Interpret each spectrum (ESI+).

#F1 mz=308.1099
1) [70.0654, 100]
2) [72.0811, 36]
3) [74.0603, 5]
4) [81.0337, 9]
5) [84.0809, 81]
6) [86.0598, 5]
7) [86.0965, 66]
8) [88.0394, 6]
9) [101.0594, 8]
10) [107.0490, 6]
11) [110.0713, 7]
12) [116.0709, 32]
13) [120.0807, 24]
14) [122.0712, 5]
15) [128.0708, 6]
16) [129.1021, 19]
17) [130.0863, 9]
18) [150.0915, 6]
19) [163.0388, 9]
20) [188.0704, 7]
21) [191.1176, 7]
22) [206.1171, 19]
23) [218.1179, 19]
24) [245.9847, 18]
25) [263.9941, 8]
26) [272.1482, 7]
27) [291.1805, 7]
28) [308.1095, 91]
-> Small ions: 150.0915 C9H12NO+, 128.0708 C6H10NO2+, 120.0807 C8H10N+, 116.0709 C5H10NO2+, 88.0394 C3H6NO2+, 86.0965 C5H12N+, 86.0598 C4H8NO+, 84.0809 C5H10N+, 81.0337 C5H5O+, 74.0603 C3H8NO+, 72.0811 C4H10N+, 70.0654 C4H8N+. Commonly read as 120.0807 (phenylalanine immonium), 86.0965 (leucine or isoleucine immonium), 84.0809 (lysine or pipecolate immonium), though other structures fit. RT = 73 s

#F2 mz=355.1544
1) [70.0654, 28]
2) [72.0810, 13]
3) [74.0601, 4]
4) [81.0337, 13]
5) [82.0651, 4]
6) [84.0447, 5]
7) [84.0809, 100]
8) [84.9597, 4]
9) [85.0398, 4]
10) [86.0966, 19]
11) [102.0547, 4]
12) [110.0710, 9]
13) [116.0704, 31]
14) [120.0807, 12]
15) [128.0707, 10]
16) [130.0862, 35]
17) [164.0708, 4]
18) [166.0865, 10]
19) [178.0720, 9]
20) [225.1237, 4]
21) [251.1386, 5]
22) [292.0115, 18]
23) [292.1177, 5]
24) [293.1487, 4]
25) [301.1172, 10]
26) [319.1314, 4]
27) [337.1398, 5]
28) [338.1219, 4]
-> Small ions: 120.0807 C8H10N+, 116.0704 C5H10NO2+, 110.0710 C5H8N3+, 86.0966 C5H12N+, 84.0809 C5H10N+, 81.0337 C5H5O+, 72.0810 C4H10N+, 70.0654 C4H8N+. Commonly read as 86.0966 (leucine or isoleucine immonium), 84.0809 (lysine or pipecolate immonium), 70.0654 (proline immonium), though other structures fit. RT = 76 s

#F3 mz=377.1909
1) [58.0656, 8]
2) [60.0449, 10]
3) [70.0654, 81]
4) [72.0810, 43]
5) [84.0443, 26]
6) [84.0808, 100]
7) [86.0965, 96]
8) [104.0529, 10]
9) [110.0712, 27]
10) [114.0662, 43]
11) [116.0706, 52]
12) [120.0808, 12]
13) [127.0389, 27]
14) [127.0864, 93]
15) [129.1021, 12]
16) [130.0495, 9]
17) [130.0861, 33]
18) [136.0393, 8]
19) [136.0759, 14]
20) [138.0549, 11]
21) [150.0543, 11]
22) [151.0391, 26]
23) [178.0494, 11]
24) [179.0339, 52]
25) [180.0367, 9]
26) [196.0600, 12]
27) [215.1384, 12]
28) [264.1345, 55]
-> Losses from the precursor: C6H10O5 to 215.1384. Small ions: 136.0759 C8H10NO+, 130.0495 C5H8NO3+, 120.0808 C8H10N+, 116.0706 C5H10NO2+, 86.0965 C5H12N+, 84.0808 C5H10N+, 84.0443 C4H6NO+, 72.0810 C4H10N+, 70.0654 C4H8N+, 60.0449 C2H6NO+, 58.0656 C3H8N+. Commonly read as 86.0965 (leucine or isoleucine immonium), 84.0808 (lysine or pipecolate immonium), 84.0443 (glutamate or glutamine fragment), though other structures fit. Tentative formulas, best first: C16H29N2O8+ (score 0.27, explains 90%). RT = 78 s

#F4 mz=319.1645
1) [55.0547, 24] "C4H7+"
2) [56.0500, 2]
3) [59.0495, 4] "C3H7O+"
4) [70.0654, 15] "C4H8N+"
5) [72.0811, 6] "C4H10N+"
6) [83.0492, 13] "C5H7O+"
7) [84.0445, 2]
8) [84.0809, 35] "C5H10N+"
9) [86.0965, 15] "C5H12N+"
10) [101.0597, 41] "C5H9O2+"
11) [104.0529, 2]
12) [116.0705, 9] "C5H10NO2+"
13) [127.0392, 4] "C6H7O3+ (loss of C11H16N2O)"
14) [128.0705, 4] "C6H10NO2+ (loss of C11H13NO2)"
15) [129.1020, 3] "C6H13N2O+ (loss of C11H10O3)"
16) [130.0861, 15]
17) [172.1158, 4]
18) [191.1178, 6] "C11H15N2O+ (loss of C6H8O3)"
19) [201.1023, 57] "C12H13N2O+ (loss of C5H10O3)"
20) [202.1051, 7]
21) [217.1367, 6]
22) [219.1129, 22] "C12H15N2O2+ (loss of C5H8O2)"
23) [220.1155, 2]
24) [236.9851, 2]
25) [275.1747, 7] "C16H23N2O2+ (loss of CO2)"
26) [300.1031, 5]
27) [301.1180, 8]
28) [319.1648, 100] "precursor"
-> Tentative composition C17H23N2O4+. RT = 79 s

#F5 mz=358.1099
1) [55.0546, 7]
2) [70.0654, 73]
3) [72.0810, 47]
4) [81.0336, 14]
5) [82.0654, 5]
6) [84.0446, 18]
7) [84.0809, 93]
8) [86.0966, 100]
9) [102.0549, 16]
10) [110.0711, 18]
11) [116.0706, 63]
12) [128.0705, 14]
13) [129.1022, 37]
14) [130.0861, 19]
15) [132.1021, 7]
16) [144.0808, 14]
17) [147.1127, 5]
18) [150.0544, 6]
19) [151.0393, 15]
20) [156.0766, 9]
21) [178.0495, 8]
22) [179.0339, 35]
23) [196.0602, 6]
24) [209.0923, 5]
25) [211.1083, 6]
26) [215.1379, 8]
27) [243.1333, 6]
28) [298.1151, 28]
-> Small ions: 147.1127 C6H15N2O2+, 144.0808 C10H10N+, 132.1021 C6H14NO2+, 116.0706 C5H10NO2+, 102.0549 C4H8NO2+, 86.0966 C5H12N+, 84.0809 C5H10N+, 84.0446 C4H6NO+, 82.0654 C5H8N+, 72.0810 C4H10N+, 70.0654 C4H8N+, 55.0546 C4H7+. Commonly read as 86.0966 (leucine or isoleucine immonium), 84.0809 (lysine or pipecolate immonium), 84.0446 (glutamate or glutamine fragment), though other structures fit. RT = 80 s

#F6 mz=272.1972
1) [70.0654, 19] "C4H8N+"
2) [72.0810, 17] "C4H10N+"
3) [84.0446, 5] "C4H6NO+ (loss of C9H20N2O2)"
4) [84.0809, 38] "C5H10N+ (loss of C8H16N2O3)"
5) [86.0965, 20] "C5H12N+ (loss of C8H14N2O3)"
6) [99.0916, 5] "C5H11N2+ (loss of C8H15NO3)"
7) [100.0757, 100] "C5H10NO+ (loss of C8H16N2O2)"
8) [101.0792, 6]
9) [114.0917, 9] "C6H12NO+ (loss of C7H14N2O2)"
10) [116.0706, 11] "C5H10NO2+ (loss of C8H16N2O)"
11) [124.1123, 9] "C8H14N+ (loss of C5H12N2O3)"
12) [129.1021, 12] "C6H13N2O+ (loss of C7H13NO2)"
13) [130.0864, 9]
14) [156.1386, 7] "C9H18NO+ (loss of C4H8N2O2)"
15) [161.0705, 5]
16) [171.1493, 20] "C9H19N2O+ (loss of C4H7NO2)"
17) [211.0869, 5]
18) [212.1755, 30] "C11H22N3O+ (loss of C2H4O2)"
19) [213.1232, 6] "C10H17N2O3+ (loss of C3H9N)"
20) [213.1593, 10] "C11H21N2O2+ (loss of C2H5NO)"
21) [213.1775, 4]
22) [230.1860, 15] "C11H24N3O2+ (loss of C2H2O)"
23) [248.9015, 5]
24) [272.1965, 10] "precursor"
-> Tentatively N-[4-[3-acetamidopropyl(acetyl)amino]butyl]acetamide, CC(=O)NCCCCN(CCCNC(C)=O)C(C)=O (C13H25N3O3, [M+H]+). Likely class: Carboxylic acids and derivatives. RT = 82 s.
Structure candidates for C13H25N3O3 [M+H]+, most likely first: N-[4-[3-acetamidopropyl(acetyl)amino]butyl]acetamide, CC(=O)NCCCCN(CCCNC(C)=O)C(C)=O 0.54 | other 0.46

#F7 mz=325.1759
1) [55.0547, 8] "C4H7+"
2) [70.0654, 28] "C4H8N+"
3) [72.0810, 9] "C4H10N+"
4) [74.0603, 4] "C3H8NO+"
5) [84.0443, 4] "C4H6NO+"
6) [84.0809, 35] "C5H10N+"
7) [86.0965, 19] "C5H12N+"
8) [101.0597, 16] "C5H9O2+"
9) [110.0712, 5]
10) [116.0704, 13] "C5H10NO2+"
11) [120.0806, 10] "C8H10N+"
12) [125.0708, 29] "C6H9N2O+"
13) [126.0742, 2]
14) [129.1020, 6] "C6H13N2O+ (loss of C10H12O4)"
15) [130.0858, 10]
16) [131.0816, 4] "C5H11N2O2+ (loss of C11H14O3)"
17) [136.0756, 4] "C8H10NO+ (loss of C8H15NO4)"
18) [164.1070, 3] "C10H14NO+ (loss of C6H11NO4)"
19) [166.0863, 6] "C9H12NO2+ (loss of C7H13NO3)"
20) [207.1489, 7] "C12H19N2O+ (loss of C4H6O4)"
21) [211.1442, 5] "C11H19N2O2+ (loss of C5H6O3)"
22) [213.1233, 13] "C10H17N2O3+ (loss of C6H8O2)"
23) [225.1013, 2] "C14H13N2O+ (loss of C2H12O4)"
24) [225.1233, 59] "C11H17N2O3+ (loss of C5H8O2)"
25) [226.1262, 8]
26) [234.1487, 2]
27) [308.1597, 5]
28) [325.1754, 100] "precursor"
-> Tentative composition C16H25N2O5+. Another ion of the same compound would help confirm this. RT = 83 s

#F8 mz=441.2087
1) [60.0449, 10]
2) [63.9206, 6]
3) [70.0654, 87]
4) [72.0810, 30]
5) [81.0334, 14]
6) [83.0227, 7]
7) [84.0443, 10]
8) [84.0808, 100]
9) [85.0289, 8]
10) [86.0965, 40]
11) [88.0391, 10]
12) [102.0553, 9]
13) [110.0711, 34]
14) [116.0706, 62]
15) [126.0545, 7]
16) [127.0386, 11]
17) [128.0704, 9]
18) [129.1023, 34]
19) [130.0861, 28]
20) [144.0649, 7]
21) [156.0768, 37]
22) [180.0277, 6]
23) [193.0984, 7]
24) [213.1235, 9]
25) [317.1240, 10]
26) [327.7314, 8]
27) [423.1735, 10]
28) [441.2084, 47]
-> Small ions: 144.0649 C6H10NO3+, 116.0706 C5H10NO2+, 102.0553 C4H8NO2+, 88.0391 C3H6NO2+, 86.0965 C5H12N+, 85.0289 C4H5O2+, 84.0808 C5H10N+, 84.0443 C4H6NO+, 72.0810 C4H10N+, 70.0654 C4H8N+, 60.0449 C2H6NO+. Commonly read as 86.0965 (leucine or isoleucine immonium), 84.0808 (lysine or pipecolate immonium), 70.0654 (proline immonium), though other structures fit. RT = 83 s

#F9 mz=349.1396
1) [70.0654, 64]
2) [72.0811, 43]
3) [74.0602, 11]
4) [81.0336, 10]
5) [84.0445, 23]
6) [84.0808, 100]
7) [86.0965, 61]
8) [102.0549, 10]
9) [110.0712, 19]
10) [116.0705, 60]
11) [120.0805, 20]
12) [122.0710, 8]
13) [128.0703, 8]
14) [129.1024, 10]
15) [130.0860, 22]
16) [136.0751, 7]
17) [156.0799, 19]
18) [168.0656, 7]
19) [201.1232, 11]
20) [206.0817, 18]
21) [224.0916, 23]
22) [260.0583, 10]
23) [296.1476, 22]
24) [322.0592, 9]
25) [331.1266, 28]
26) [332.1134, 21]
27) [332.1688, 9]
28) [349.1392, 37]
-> Losses from the precursor: NH3 to 332.1134. Tentative formulas, best first: C17H21N2O6+ (score 0.81, explains 86%); C18H17N6O2+ (score 0.08, explains 86%). The first would be C17H20N2O6 as [M+H]+. If C17H21N2O6+: fragments: 332.1134 C17H18NO6+, 224.0916 C11H14NO4+, 206.0817 C11H12NO3+, 201.1232 C9H17N2O3+, 168.0656 C8H10NO3+, 156.0799 C11H10N+, 136.0751 C8H10NO+, 129.1024 C6H13N2O+, 128.0703 C6H10NO2+, 120.0805 C8H10N+, 116.0705 C5H10NO2+, 102.0549 C4H8NO2+, 86.0965 C5H12N+, 84.0808 C5H10N+, 84.0445 C4H6NO+, 81.0336 C5H5O+, 74.0602 C3H8NO+, 72.0811 C4H10N+, 70.0654 C4H8N+. RT = 84 s

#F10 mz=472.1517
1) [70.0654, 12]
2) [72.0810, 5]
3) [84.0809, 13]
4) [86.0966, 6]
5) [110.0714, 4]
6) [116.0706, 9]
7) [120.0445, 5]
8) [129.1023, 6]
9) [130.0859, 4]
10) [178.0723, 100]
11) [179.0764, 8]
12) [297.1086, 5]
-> Small ions: 116.0706 C5H10NO2+, 86.0966 C5H12N+, 84.0809 C5H10N+, 70.0654 C4H8N+. RT = 84 s

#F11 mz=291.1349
1) [56.0499, 6] "C3H6N+"
2) [60.0448, 6] "C2H6NO+"
3) [70.0654, 72] "C4H8N+"
4) [72.0811, 33] "C4H10N+"
5) [81.0336, 7] "C5H5O+"
6) [84.0444, 16] "C4H6NO+"
7) [84.0809, 100] "C5H10N+"
8) [84.9596, 14]
9) [86.0965, 42] "C5H12N+"
10) [101.0596, 6] "C5H9O2+ (loss of C10H10N2O2)"
11) [102.0373, 6]
12) [110.0713, 5]
13) [116.0706, 46] "C5H10NO2+ (loss of C10H9NO2)"
14) [120.0803, 6] "C8H10N+ (loss of C7H9NO4)"
15) [128.0527, 18]
16) [129.1021, 14] "C6H13N2O+ (loss of C9H6O3)"
17) [130.0860, 18]
18) [136.0756, 5] "C8H10NO+ (loss of C7H9NO3)"
19) [152.0709, 5] "C8H10NO2+ (loss of C7H9NO2)"
20) [154.0859, 5] "C8H12NO2+ (loss of C7H7NO2)"
21) [163.0871, 5] "C9H11N2O+ (loss of C6H8O3)"
22) [173.0708, 5] "C10H9N2O+ (loss of C5H10O3)"
23) [205.0971, 5] "C11H13N2O2+ (loss of C4H6O2)"
24) [264.0178, 14]
25) [273.1246, 23] "C15H17N2O3+ (loss of H2O)"
26) [274.1216, 7]
27) [282.0281, 7]
28) [291.1339, 95] "precursor"
-> Tentative composition C15H19N2O4+. RT = 85 s

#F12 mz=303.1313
1) [55.0547, 7] "C4H7+"
2) [70.0654, 18] "C4H8N+"
3) [72.0811, 13] "C4H10N+"
4) [74.0602, 4] "C3H8NO+"
5) [84.0445, 5] "C4H6NO+"
6) [84.0809, 31] "C5H10N+"
7) [86.0965, 100] "C5H12N+"
8) [87.0998, 7]
9) [101.0596, 7] "C5H9O2+"
10) [116.0705, 14] "C5H10NO2+ (loss of C9H10NNaO2)"
11) [120.0806, 5] "C8H10N+ (loss of C6H10NNaO4)"
12) [127.0389, 5] "C6H7O3+ (loss of C8H13N2NaO)"
13) [129.1024, 11] "C6H13N2O+ (loss of C8H7NaO3)"
14) [158.1175, 5] "C8H16NO2+ (loss of C6H4NNaO2)"
15) [159.0918, 29] "C10H11N2+ (loss of C4H9NaO4)"
16) [185.0708, 14] "C11H9N2O+ (loss of C3H11NaO3)"
17) [189.1234, 8] "C8H17N2O3+ (loss of C6H3NaO)"
18) [199.1804, 30]
19) [200.1835, 5]
20) [227.1758, 10]
21) [285.1230, 25]
22) [286.1269, 5]
23) [303.1325, 52] "precursor"
-> Tentative composition C14H20N2NaO4+. Another ion of the same compound would help confirm this. RT = 86 s

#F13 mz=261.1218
1) [55.0547, 20] "C4H7+"
2) [57.0704, 10] "C4H9+"
3) [70.0654, 55] "C4H8N+ (loss of C10H9NO3)"
4) [72.0810, 25] "C4H10N+ (loss of C10H7NO3)"
5) [84.0444, 16] "C4H6NO+ (loss of C10H11NO2)"
6) [84.0808, 82] "C5H10N+ (loss of C9H7NO3)"
7) [86.0965, 53] "C5H12N+ (loss of C9H5NO3)"
8) [101.0600, 21] "C5H9O2+ (loss of C9H8N2O)"
9) [116.0703, 25] "C5H10NO2+ (loss of C9H7NO)"
10) [120.0808, 29] "C8H10N+ (loss of C6H7NO3)"
11) [129.1018, 18] "C6H13N2O+ (loss of C8H4O2)"
12) [130.0503, 10] "C5H8NO3+ (loss of C9H9N)"
13) [130.0863, 24]
14) [132.0810, 22] "C9H10N+ (loss of C5H7NO3)"
15) [132.1021, 14]
16) [136.0756, 12] "C8H10NO+ (loss of C6H7NO2)"
17) [142.0323, 10]
18) [144.0807, 11] "C10H10N+ (loss of C4H7NO3)"
19) [146.0601, 54] "C9H8NO+ (loss of C5H9NO2)"
20) [161.0707, 49] "C9H9N2O+ (loss of C5H8O2)"
21) [188.0704, 100] "C11H10NO2+ (loss of C3H7NO)"
22) [197.1283, 16]
23) [206.1518, 10]
24) [214.0613, 14] "C13H10O3+•"
25) [215.1183, 10] "C13H15N2O+ (loss of CH2O2)"
26) [232.0715, 39]
27) [237.9080, 10]
28) [261.1233, 98] "precursor"
-> C14H17N2O3+; most likely C14H16N2O3 as [M+H]+. No structure assigned. RT = 88 s.
Structure candidates for C14H16N2O3 [M+H]+, most likely first: 3-(1H-indol-3-yl)-2-(propanoylamino)propanoic acid, CCC(=O)NC(Cc1c[nH]c2ccccc12)C(=O)O (in silico) 0.06 | cyclo(tyrosyl-prolyl), O=C1NC(Cc2ccc(O)cc2)C(=O)N2CCCC12 0.05 | other 0.89

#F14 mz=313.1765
1) [56.0500, 5] "C3H6N+"
2) [70.0654, 43] "C4H8N+"
3) [72.0811, 15] "C4H10N+"
4) [81.0337, 5] "C5H5O+"
5) [84.0445, 6] "C4H6NO+"
6) [84.0809, 41] "C5H10N+"
7) [86.0965, 16] "C5H12N+"
8) [88.0392, 5] "C3H6NO2+"
9) [101.0597, 5] "C5H9O2+"
10) [110.0718, 8]
11) [116.0705, 19] "C5H10NO2+ (loss of C10H15NO3)"
12) [120.0806, 6] "C8H10N+ (loss of C7H15NO5)"
13) [129.1024, 6] "C6H13N2O+ (loss of C9H12O4)"
14) [130.0863, 6]
15) [136.0756, 6] "C8H10NO+ (loss of C7H15NO4)"
16) [150.0915, 3] "C9H12NO+ (loss of C6H13NO4)"
17) [169.1337, 13] "C9H17N2O+ (loss of C6H8O4)"
18) [197.1283, 9] "C10H17N2O2+ (loss of C5H8O3)"
19) [208.0973, 6] "C11H14NO3+ (loss of C4H11NO2)"
20) [218.0812, 3] "C12H12NO3+ (loss of C3H13NO2)"
21) [236.0924, 10] "C12H14NO4+ (loss of C3H11NO)"
22) [250.1065, 3] "C13H16NO4+ (loss of C2H9NO)"
23) [260.0920, 9]
24) [268.0970, 9]
25) [273.0840, 3]
26) [278.1021, 7]
27) [295.1653, 3] "C15H23N2O4+ (loss of H2O)"
28) [313.1753, 100] "precursor"
-> Tentative composition C15H25N2O5+. RT = 88 s

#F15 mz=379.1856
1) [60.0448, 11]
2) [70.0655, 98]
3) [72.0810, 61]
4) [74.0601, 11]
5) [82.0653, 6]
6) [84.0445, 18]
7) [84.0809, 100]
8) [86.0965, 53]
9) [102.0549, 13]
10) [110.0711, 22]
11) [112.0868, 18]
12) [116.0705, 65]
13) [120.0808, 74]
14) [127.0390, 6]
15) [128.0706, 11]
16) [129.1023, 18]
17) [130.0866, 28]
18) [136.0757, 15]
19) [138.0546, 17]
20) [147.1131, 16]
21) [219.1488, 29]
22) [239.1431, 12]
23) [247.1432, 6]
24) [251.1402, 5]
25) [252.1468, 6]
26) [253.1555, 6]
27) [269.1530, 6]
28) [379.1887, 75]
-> Small ions: 120.0808 C8H10N+, 116.0705 C5H10NO2+, 102.0549 C4H8NO2+, 86.0965 C5H12N+, 84.0809 C5H10N+, 84.0445 C4H6NO+, 82.0653 C5H8N+, 74.0601 C3H8NO+, 72.0810 C4H10N+, 70.0655 C4H8N+, 60.0448 C2H6NO+. Commonly read as 120.0808 (phenylalanine immonium), 86.0965 (leucine or isoleucine immonium), 84.0809 (lysine or pipecolate immonium), though other structures fit. Tentative formulas, best first: C19H27N2O6+ (score 0.30, explains 92%). RT = 89 s

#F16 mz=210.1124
1) [69.0702, 5] "C5H9+ (loss of C6H7NO3)"
2) [70.0654, 1]
3) [73.0287, 2] "C3H5O2+ (loss of C8H11NO)"
4) [73.0650, 2] "C4H9O+ (loss of C7H7NO2)"
5) [84.0808, 2] "C5H10N+ (loss of C6H6O3)"
6) [96.0444, 39] "C5H6NO+ (loss of C6H10O2)"
7) [97.0477, 2]
8) [110.0601, 1]
9) [149.0598, 2] "C9H9O2+ (loss of C2H7NO)"
10) [164.1069, 3] "C10H14NO+ (loss of CH2O2)"
11) [182.0447, 8]
12) [193.0975, 1]
13) [210.1124, 100] "precursor"
-> Tentative composition C11H16NO3+. RT = 90 s.
Structure candidates for C11H15NO3 [M+H]+, most likely first: 6-(4-oxo-1-pyridinyl)hexanoic acid, O=C(O)CCCCCn1ccc(=O)cc1 0.11 | 6-pyridin-3-yloxyhexanoic acid, O=C(O)CCCCCOc1cccnc1 0.05 | other 0.84

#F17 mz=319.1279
1) [56.0499, 7] "C3H6N+"
2) [60.0449, 4]
3) [70.0655, 43] "C4H8N+"
4) [72.0810, 26] "C4H10N+"
5) [81.0335, 7] "C5H5O+"
6) [82.0652, 5] "C5H8N+"
7) [84.0444, 11] "C4H6NO+"
8) [84.0809, 70] "C5H10N+"
9) [86.0965, 38] "C5H12N+"
10) [88.0394, 5] "C3H6NO2+"
11) [102.0547, 3]
12) [110.0711, 22]
13) [116.0707, 33] "C5H10NO2+"
14) [120.0806, 12] "C8H10N+ (loss of C8H9NO5)"
15) [127.0389, 9] "C6H7O3+ (loss of C10H12N2O2)"
16) [128.0707, 3]
17) [129.1022, 11] "C6H13N2O+ (loss of C10H6O4)"
18) [130.0861, 17]
19) [136.0753, 4]
20) [170.0601, 25] "C11H8NO+ (loss of C5H11NO4)"
21) [211.0865, 96] "C13H11N2O+ (loss of C3H8O4)"
22) [212.0900, 19]
23) [223.0862, 10] "C14H11N2O+ (loss of C2H8O4)"
24) [241.0973, 8] "C14H13N2O2+ (loss of C2H6O3)"
25) [300.1040, 12]
26) [301.1174, 100] "C16H17N2O4+ (loss of H2O)"
27) [302.1205, 19]
28) [319.1288, 100] "precursor"
-> C16H19N2O5+; most likely C16H18N2O5 as [M+H]+. No structure assigned. RT = 91 s.
Structure candidates for C16H18N2O5 [M+H]+, most likely first: 1-(9H-pyrido[3,4-b]indol-1-yl)pentane-1,2,3,4,5-pentol, OCC(O)C(O)C(O)C(O)c1nccc2c1[nH]c1ccccc12 (in silico) 0.11 | OCc1cc2c([nH]c3ccccc32)c(C(O)C(O)C(O)CO)n1 0.06 | 1-(1H-perimidin-2-yl)pentane-1,2,3,4,5-pentol, OCC(O)C(O)C(O)C(O)C1=Nc2cccc3cccc(c23)N1 0.04 | other 0.79

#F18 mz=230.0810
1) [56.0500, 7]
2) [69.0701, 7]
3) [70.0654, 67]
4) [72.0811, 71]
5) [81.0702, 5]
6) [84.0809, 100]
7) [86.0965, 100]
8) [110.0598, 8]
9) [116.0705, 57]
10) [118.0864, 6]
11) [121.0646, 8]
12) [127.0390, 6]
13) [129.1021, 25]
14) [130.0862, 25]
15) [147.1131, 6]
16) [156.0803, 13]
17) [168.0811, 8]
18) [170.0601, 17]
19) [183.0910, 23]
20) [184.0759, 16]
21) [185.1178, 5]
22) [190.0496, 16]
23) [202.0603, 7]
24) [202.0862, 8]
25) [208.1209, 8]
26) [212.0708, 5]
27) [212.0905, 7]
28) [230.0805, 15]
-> Tentative composition C13H12NO3+. RT = 91 s

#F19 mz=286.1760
1) [69.0702, 4]
2) [70.0654, 82] "C4H8N+"
3) [72.0810, 21] "C4H10N+"
4) [74.0602, 6] "C3H8NO+"
5) [84.0809, 52] "C5H10N+"
6) [86.0965, 100] "C5H12N+"
7) [110.0712, 7] "C5H8N3+ (loss of C8H16O4)"
8) [113.0346, 6] "C4H5N2O2+ (loss of C9H19NO2)"
9) [116.0706, 49] "C5H10NO2+ (loss of C8H14N2O2)"
10) [120.0809, 6] "C8H10N+ (loss of C5H14N2O4)"
11) [126.0913, 26] "C7H12NO+ (loss of C6H12N2O3)"
12) [127.0865, 35] "C6H11N2O+ (loss of C7H13NO3)"
13) [128.0706, 22] "C6H10NO2+ (loss of C7H14N2O2)"
14) [128.1072, 4]
15) [129.1021, 16] "C6H13N2O+ (loss of C7H11NO3)"
16) [130.0860, 7]
17) [132.1019, 15] "C6H14NO2+ (loss of C7H10N2O2)"
18) [142.1225, 43] "C8H16NO+ (loss of C5H8N2O3)"
19) [143.1178, 11] "C7H15N2O+ (loss of C6H9NO3)"
20) [144.1021, 7] "C7H14NO2+ (loss of C6H10N2O2)"
21) [155.0451, 13] "C6H7N2O3+ (loss of C7H17NO)"
22) [155.0812, 25] "C7H11N2O2+ (loss of C6H13NO2)"
23) [183.1128, 7] "C9H15N2O2+ (loss of C4H9NO2)"
24) [188.0689, 6]
25) [201.1602, 4]
26) [229.1550, 8] "C11H21N2O3+ (loss of C2H3NO)"
27) [240.1346, 8] "C11H18N3O3+ (loss of C2H6O)"
28) [286.1755, 12] "precursor"
-> Tentative composition C13H24N3O4+. RT = 91 s

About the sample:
Organism: Mus musculus
Instrument: Q Exactive
Material: feces
Method: C18 UHPLC, Q Exactive, positive mode
Strain: C57BL/6N
Study: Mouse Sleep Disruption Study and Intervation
Tags: Sleep Disruption
